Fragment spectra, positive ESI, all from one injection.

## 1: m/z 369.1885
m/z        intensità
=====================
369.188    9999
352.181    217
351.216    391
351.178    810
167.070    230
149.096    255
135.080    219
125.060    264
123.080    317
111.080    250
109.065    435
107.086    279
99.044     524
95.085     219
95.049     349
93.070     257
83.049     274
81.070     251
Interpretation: Ion formula probably C19H29O7+. This scan alone may not settle the call. (p = 0.86). Elutes at 1.8 min.
Fragment ions: 81.070: C6H9+; 83.049: C5H7O+; 93.070: C7H9+; 95.049: C6H7O+; 95.085: C7H11+; 99.044: C5H7O2+; 107.086: C8H11+; 109.065: C7H9O+; 111.080: C7H11O+; 125.060: C7H9O2+; 167.070: C9H11O3+; 351.178: C19H27O6+ (loss of H2O); 369.188: precursor

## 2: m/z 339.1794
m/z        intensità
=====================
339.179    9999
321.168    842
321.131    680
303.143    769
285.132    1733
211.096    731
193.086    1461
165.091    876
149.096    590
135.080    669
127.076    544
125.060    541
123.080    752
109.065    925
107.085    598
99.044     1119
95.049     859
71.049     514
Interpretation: Ion C18H27O6+, likely [M+H]+ of C18H26O6; structure open. (p = 0.73). Elutes at 1.8 min.
Fragment ions: 71.049: C4H7O+; 95.049: C6H7O+; 99.044: C5H7O2+; 107.085: C8H11+; 109.065: C7H9O+; 125.060: C7H9O2+; 127.076: C7H11O2+; 165.091: C10H13O2+ (loss of C8H14O4); 193.086: C11H13O3+ (loss of C7H14O3); 211.096: C11H15O4+ (loss of C7H12O2); 285.132: C14H21O6+ (loss of C4H6); 321.168: C18H25O5+ (loss of H2O); 339.179: precursor

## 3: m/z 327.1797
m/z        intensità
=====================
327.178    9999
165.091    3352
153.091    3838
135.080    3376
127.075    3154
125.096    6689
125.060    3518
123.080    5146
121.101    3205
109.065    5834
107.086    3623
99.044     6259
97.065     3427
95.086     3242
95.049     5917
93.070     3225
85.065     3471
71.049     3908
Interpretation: Ion formula probably C17H27O6+. This ion alone may not settle the call. (p = 0.79). Elutes at 1.9 min.
Fragment ions: 71.049: C4H7O+; 85.065: C5H9O+; 93.070: C7H9+; 95.049: C6H7O+; 95.086: C7H11+; 97.065: C6H9O+; 99.044: C5H7O2+; 107.086: C8H11+; 109.065: C7H9O+; 125.060: C7H9O2+; 127.075: C7H11O2+; 165.091: C10H13O2+ (loss of C7H14O4); 327.178: precursor

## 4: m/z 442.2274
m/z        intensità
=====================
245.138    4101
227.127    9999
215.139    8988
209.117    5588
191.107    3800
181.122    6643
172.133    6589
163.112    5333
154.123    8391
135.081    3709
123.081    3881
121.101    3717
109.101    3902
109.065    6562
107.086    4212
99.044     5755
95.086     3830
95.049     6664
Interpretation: Composition C18H36NO11+; not identified further. This scan alone may not settle the call. (p = 0.96). Elutes at 1.9 min.
Fragment ions: 95.049: C6H7O+; 95.086: C7H11+; 99.044: C5H7O2+; 107.086: C8H11+; 109.065: C7H9O+; 109.101: C8H13+; 154.123: C9H16NO+; 163.112: C11H15O+; 172.133: C9H18NO2+; 181.122: C11H17O2+; 191.107: C12H15O2+; 209.117: C12H17O3+; 227.127: C12H19O4+; 245.138: C12H21O5+ (loss of C6H15NO6)

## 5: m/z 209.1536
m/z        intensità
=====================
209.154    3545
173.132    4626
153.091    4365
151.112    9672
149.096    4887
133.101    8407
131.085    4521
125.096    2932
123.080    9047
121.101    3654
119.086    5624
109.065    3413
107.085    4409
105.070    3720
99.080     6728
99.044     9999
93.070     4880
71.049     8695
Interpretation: Ion C13H21O2+, likely [M+H]+ of C13H20O2; structure open. (p = 0.73). Elutes at 1.9 min.
Fragment ions: 71.049: C4H7O+ (loss of C9H14O); 93.070: C7H9+ (loss of C6H12O2); 99.044: C5H7O2+ (loss of C8H14); 99.080: C6H11O+ (loss of C7H10O); 105.070: C8H9+ (loss of C5H12O2); 107.085: C8H11+ (loss of C5H10O2); 109.065: C7H9O+ (loss of C6H12O); 119.086: C9H11+ (loss of C4H10O2); 131.085: C10H11+ (loss of C3H10O2); 151.112: C10H15O+ (loss of C3H6O); 173.132: C13H17+ (loss of 2 H2O); 209.154: precursor
Structure candidates for C13H20O2 [M+H]+, most likely first: CC(=O)C=CC12OC1(C)CCCC2(C)C, p=0.05; CC(=O)C=CC1C(C)=CC(O)CC1(C)C, p=0.05; something else, p=0.90

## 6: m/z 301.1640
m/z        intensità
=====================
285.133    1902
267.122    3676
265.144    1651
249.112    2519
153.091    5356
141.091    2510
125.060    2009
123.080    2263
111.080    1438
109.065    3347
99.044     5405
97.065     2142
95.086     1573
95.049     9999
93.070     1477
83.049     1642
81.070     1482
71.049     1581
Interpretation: Ion C15H25O6+, likely [M+H]+ of C15H24O6; structure open. (p = 0.81). Elutes at 1.9 min.
Fragment ions: 71.049: C4H7O+; 81.070: C6H9+; 83.049: C5H7O+; 93.070: C7H9+; 95.049: C6H7O+; 95.086: C7H11+; 97.065: C6H9O+; 99.044: C5H7O2+; 109.065: C7H9O+ (loss of C8H16O5); 111.080: C7H11O+ (loss of C8H14O5); 125.060: C7H9O2+ (loss of C8H16O4); 141.091: C8H13O2+ (loss of C7H12O4); 249.112: C14H17O4+ (loss of CH8O2); 265.144: C15H21O4+ (loss of 2 H2O); 267.122: C14H19O5+ (loss of CH6O); 285.133: C14H21O6+ (loss of CH4)

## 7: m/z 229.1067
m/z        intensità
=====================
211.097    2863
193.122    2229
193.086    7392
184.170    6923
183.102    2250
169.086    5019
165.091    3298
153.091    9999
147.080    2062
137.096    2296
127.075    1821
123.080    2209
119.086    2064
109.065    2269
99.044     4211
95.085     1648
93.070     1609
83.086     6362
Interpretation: Ion C11H17O5+, likely [M+H]+ of C11H16O5; structure open. (p = 0.74). Elutes at 1.9 min.
Fragment ions: 83.086: C6H11+ (loss of C5H6O5); 93.070: C7H9+ (loss of C4H8O5); 95.085: C7H11+ (loss of C4H6O5); 99.044: C5H7O2+ (loss of C6H10O3); 109.065: C7H9O+ (loss of C4H8O4); 119.086: C9H11+ (loss of C2H6O5); 127.075: C7H11O2+ (loss of C4H6O3); 147.080: C10H11O+ (loss of CH6O4); 165.091: C10H13O2+ (loss of CH2O2 + H2O); 169.086: C9H13O3+ (loss of C2H4O2); 183.102: C10H15O3+ (loss of CH2O2); 193.086: C11H13O3+ (loss of 2 H2O); 211.097: C11H15O4+ (loss of H2O)

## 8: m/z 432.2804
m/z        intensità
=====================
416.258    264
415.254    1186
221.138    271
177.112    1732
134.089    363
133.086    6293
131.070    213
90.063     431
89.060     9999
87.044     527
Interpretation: [M+NH4]+ of C18H38O10, probably Nonaethylene glycol, OCCOCCOCCOCCOCCOCCOCCOCCOCCO. Class: Organooxygen compounds. (p = 0.88). Elutes at 1.9 min.
Fragment ions: 87.044: C4H7O2+; 89.060: C4H9O2+ (piece *CCOCCO); 177.112: C8H17O4+ (piece *CCOCCOCCOCCO); 415.254: C18H39O10+ (loss of NH3)
Structure candidates for C18H38O10 [M+NH4]+, most likely first: Nonaethylene glycol, OCCOCCOCCOCCOCCOCCOCCOCCOCCO, p=0.88; something else, p=0.12

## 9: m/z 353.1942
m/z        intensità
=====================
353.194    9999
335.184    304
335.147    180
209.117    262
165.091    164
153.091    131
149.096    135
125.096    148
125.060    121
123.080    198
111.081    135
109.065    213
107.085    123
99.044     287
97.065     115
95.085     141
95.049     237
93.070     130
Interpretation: Ion formula probably C17H30NaO6+. This scan alone may not settle the call. (p = 0.70). Elutes at 1.9 min.
Fragment ions: 93.070: C7H9+; 95.049: C6H7O+; 95.085: C7H11+; 97.065: C6H9O+; 99.044: C5H7O2+; 107.085: C8H11+; 109.065: C7H9O+; 111.081: C7H11O+; 125.060: C7H9O2+; 165.091: C10H13O2+ (loss of C7H17NaO4); 209.117: C12H17O3+ (loss of C5H13NaO3); 335.184: C17H28NaO5+ (loss of H2O); 353.194: precursor

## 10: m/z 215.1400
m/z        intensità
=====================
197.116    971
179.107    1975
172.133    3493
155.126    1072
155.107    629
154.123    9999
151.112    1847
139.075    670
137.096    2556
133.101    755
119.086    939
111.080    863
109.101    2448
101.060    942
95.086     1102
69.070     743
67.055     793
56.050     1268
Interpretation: Tentatively Dethiobiotin, CC1NC(=O)NC1CCCCCC(=O)O (C10H18N2O3, [M+H]+). This scan alone may not settle the call. (p = 0.63). Elutes at 1.9 min.
Fragment ions: 56.050: C3H6N+ (loss of C7H13NO3); 67.055: C5H7+ (loss of C5H12N2O3); 69.070: C5H9+ (loss of C5H10N2O3); 95.086: C7H11+ (loss of C3H8N2O3); 101.060: C5H9O2+ (loss of C5H10N2O); 109.101: C8H13+ (loss of C2H6N2O3); 111.080: C7H11O+ (loss of C3H8N2O2); 119.086: C9H11+ (loss of CH8N2O3); 139.075: C8H11O2+ (loss of C2H8N2O); 154.123: C9H16NO+ (loss of CH3NO2); 155.107: C9H15O2+ (loss of CH4N2O); 172.133: C9H18NO2+ (loss of HNCO)
Structure candidates for C10H18N2O3 [M+H]+, most likely first: Dethiobiotin, CC1NC(=O)NC1CCCCCC(=O)O, p=0.63; something else, p=0.37

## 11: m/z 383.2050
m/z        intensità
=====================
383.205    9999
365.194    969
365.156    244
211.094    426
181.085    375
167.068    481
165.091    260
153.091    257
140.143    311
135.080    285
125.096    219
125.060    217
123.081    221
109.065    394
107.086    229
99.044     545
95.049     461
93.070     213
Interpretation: Neutral losses: H2O to 365.194. Fragments with one fitting formula: 140.143 C9H18N+, 107.086 C8H11+, 93.070 C7H9+. Candidate ion formulas, none certain: C21H27N4O3+ 0.08. Elutes at 1.9 min.

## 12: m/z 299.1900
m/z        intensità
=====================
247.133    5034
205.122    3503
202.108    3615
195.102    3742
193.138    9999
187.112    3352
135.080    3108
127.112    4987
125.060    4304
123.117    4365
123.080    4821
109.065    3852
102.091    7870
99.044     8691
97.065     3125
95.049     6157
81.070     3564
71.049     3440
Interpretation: Fragments with one fitting formula: 123.117 C9H15+, 81.070 C6H9+. Elutes at 1.9 min.

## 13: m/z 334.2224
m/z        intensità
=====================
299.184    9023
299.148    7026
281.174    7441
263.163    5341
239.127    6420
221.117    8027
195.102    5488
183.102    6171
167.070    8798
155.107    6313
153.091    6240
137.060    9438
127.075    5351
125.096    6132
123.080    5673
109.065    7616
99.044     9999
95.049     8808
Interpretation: Ion C16H32NO6+, likely [M+NH4]+ of C16H28O6; structure open. This scan alone may not settle the call. (p = 0.83). Elutes at 1.9 min.
Fragment ions: 95.049: C6H7O+; 99.044: C5H7O2+; 109.065: C7H9O+; 127.075: C7H11O2+; 137.060: C8H9O2+ (loss of C8H23NO4); 155.107: C9H15O2+ (loss of C7H17NO4); 167.070: C9H11O3+ (loss of C7H21NO3); 183.102: C10H15O3+ (loss of C6H17NO3); 221.117: C13H17O3+ (loss of C3H15NO3); 239.127: C13H19O4+ (loss of C3H13NO2); 263.163: C16H23O3+ (loss of H9NO3); 281.174: C16H25O4+ (loss of 2 H2O + NH3); 299.184: C16H27O5+ (loss of H2O + NH3)

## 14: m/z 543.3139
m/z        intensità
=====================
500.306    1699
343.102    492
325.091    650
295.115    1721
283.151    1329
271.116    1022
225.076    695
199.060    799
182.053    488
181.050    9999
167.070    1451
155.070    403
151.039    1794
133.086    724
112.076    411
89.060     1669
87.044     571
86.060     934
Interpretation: Neutral losses: HNCO to 500.306. Fragments with one fitting formula: 89.060 C4H9O2+, 87.044 C4H7O2+, 86.060 C4H8NO+. Elutes at 1.9 min.

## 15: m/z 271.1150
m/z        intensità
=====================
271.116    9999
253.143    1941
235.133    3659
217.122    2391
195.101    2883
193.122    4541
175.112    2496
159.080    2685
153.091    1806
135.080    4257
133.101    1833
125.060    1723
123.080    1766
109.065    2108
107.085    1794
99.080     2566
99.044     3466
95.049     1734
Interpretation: Ion formula probably C13H19O6+. This scan alone may not settle the call. (p = 0.63). Elutes at 1.9 min.
Fragment ions: 95.049: C6H7O+ (loss of C7H12O5); 99.044: C5H7O2+ (loss of C8H12O4); 99.080: C6H11O+ (loss of C7H8O5); 107.085: C8H11+ (loss of C5H8O6); 109.065: C7H9O+ (loss of C6H10O5); 125.060: C7H9O2+ (loss of C6H10O4); 159.080: C11H11O+ (loss of C2H8O5); 175.112: C12H15O+ (loss of CH4O5); 193.122: C12H17O2+ (loss of CH2O4); 195.101: C11H15O3+ (loss of C2H4O3); 271.116: precursor

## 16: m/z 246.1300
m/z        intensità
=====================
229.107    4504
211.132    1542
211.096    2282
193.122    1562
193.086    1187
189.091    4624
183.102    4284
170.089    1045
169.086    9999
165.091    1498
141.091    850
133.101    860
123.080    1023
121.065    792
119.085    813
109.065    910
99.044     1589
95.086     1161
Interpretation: Fragments with one fitting formula: 119.085 C9H11+, 95.086 C7H11+. Elutes at 1.9 min.

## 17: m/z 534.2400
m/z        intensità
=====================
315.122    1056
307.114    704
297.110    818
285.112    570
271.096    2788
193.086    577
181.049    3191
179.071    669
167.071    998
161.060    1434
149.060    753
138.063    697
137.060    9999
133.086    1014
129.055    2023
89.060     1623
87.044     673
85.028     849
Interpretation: Fragments with one fitting formula: 89.060 C4H9O2+, 87.044 C4H7O2+, 85.028 C4H5O2+. Elutes at 1.9 min.

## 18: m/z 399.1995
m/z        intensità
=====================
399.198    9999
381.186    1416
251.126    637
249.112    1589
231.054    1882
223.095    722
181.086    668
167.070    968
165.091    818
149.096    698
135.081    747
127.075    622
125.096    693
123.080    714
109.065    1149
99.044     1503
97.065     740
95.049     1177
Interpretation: Ion formula probably C20H31O8+. This spectrum alone may not be enough to confirm it. (p = 0.53). Elutes at 1.9 min.
Fragment ions: 95.049: C6H7O+; 97.065: C6H9O+; 99.044: C5H7O2+; 109.065: C7H9O+; 127.075: C7H11O2+; 165.091: C10H13O2+; 167.070: C9H11O3+; 181.086: C10H13O3+; 223.095: C12H15O4+ (loss of C8H16O4); 249.112: C14H17O4+ (loss of C6H14O4); 251.126: C14H19O4+ (loss of C6H12O4); 399.198: precursor

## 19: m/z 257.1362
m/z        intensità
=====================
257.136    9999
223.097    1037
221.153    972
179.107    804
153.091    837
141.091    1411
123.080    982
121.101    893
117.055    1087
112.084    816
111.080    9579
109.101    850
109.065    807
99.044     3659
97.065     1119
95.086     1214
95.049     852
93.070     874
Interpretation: Candidate ion formulas, none certain: C13H21O5+ 0.75. Top candidate: [M+H]+ of C13H20O5. Assuming C13H21O5+: peaks explained: 223.097 C12H15O4+, 179.107 C11H15O2+, 141.091 C8H13O2+, 117.055 C5H9O3+, 111.080 C7H11O+, 109.101 C8H13+, 109.065 C7H9O+, 99.044 C5H7O2+, 97.065 C6H9O+, 95.086 C7H11+, 95.049 C6H7O+, 93.070 C7H9+. Elutes at 1.9 min.

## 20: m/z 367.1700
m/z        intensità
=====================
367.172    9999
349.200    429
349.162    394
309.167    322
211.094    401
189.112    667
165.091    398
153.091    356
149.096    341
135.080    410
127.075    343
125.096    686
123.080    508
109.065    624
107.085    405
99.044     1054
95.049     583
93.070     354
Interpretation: Ion formula probably C17H28NaO7+. This scan alone may not settle the call. (p = 0.69). Elutes at 1.9 min.
Fragment ions: 93.070: C7H9+; 95.049: C6H7O+; 99.044: C5H7O2+; 107.085: C8H11+; 109.065: C7H9O+; 127.075: C7H11O2+; 165.091: C10H13O2+; 189.112: C9H17O4+ (loss of C8H11NaO3); 211.094: C9H16NaO4+ (loss of C8H12O3); 309.167: C15H26NaO5+ (loss of C2H2O2); 349.162: C17H26NaO6+ (loss of H2O); 367.172: precursor

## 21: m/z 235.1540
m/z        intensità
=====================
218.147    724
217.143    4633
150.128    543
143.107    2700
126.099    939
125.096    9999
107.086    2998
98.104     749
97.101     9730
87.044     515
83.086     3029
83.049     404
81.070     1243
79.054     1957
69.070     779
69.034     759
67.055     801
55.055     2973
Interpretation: A weak lead: MG 8:0;O, C11H22O5, [M+H]+. (p = 0.76). Elutes at 2.0 min.
Fragment ions: 55.055: C4H7+ (loss of C7H16O5); 67.055: C5H7+ (loss of C6H16O5); 69.034: C4H5O+ (loss of C7H18O4); 69.070: C5H9+ (loss of C6H14O5); 79.054: C6H7+ (loss of C5H16O5); 81.070: C6H9+ (loss of C5H14O5); 83.049: C5H7O+ (loss of C6H16O4); 83.086: C6H11+ (loss of C5H12O5); 87.044: C4H7O2+ (loss of C7H16O3); 97.101: C7H13+ (loss of C4H10O5); 107.086: C8H11+ (loss of C3H12O5); 143.107: C8H15O2+ (loss of C3H8O3); 217.143: C11H21O4+ (loss of H2O)

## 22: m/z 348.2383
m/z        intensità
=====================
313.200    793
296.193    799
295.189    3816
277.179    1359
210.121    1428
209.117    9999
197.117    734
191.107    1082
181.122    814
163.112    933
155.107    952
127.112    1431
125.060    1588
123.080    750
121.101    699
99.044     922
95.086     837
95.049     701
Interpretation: Ion C17H34NO6+, likely [M+NH4]+ of C17H30O6; structure open. Much of the strong signal is not assigned to this ion. Elutes at 2.0 min.

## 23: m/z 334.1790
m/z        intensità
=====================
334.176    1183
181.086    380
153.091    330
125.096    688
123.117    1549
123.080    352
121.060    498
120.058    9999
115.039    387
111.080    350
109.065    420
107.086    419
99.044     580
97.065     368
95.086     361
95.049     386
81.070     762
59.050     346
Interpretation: Ion C16H29ClNO4+, likely [M+H]+ of C16H28ClNO4; structure open. This scan alone may not settle the call. (p = 0.70). Elutes at 2.0 min.
Fragment ions: 81.070: C6H9+; 99.044: C5H7O2+; 107.086: C8H11+; 109.065: C7H9O+; 120.058: C5H11ClN+; 123.117: C9H15+; 334.176: precursor

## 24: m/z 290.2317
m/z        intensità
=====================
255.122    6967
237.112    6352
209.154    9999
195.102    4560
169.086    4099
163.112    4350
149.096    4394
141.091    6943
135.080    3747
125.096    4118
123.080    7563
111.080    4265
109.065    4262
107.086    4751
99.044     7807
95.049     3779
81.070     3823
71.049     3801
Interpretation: Ion formula probably C15H32NO4+. (p = 0.81). Elutes at 2.0 min.
Fragment ions: 71.049: C4H7O+; 81.070: C6H9+; 95.049: C6H7O+ (loss of C9H25NO3); 99.044: C5H7O2+ (loss of C10H25NO2); 107.086: C8H11+ (loss of C7H21NO4); 109.065: C7H9O+ (loss of C8H23NO3); 111.080: C7H11O+ (loss of C8H21NO3); 141.091: C8H13O2+ (loss of C7H19NO2); 209.154: C13H21O2+ (loss of C2H11NO2)

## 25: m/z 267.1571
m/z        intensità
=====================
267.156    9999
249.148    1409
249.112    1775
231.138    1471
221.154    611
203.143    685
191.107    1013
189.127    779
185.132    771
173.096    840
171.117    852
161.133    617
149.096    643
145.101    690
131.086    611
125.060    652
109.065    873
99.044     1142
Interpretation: Neutral losses: H2O to 249.148, CH2O2 to 221.154. Fragments with one fitting formula: 161.133 C12H17+, 145.101 C11H13+, 131.086 C10H11+. Elutes at 2.0 min.

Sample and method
Source: Homo sapiens
Instrument: Q Exactive
Material: oral cavity swab
Extract: ethanol-water (9:1)
Time: day 3
Method: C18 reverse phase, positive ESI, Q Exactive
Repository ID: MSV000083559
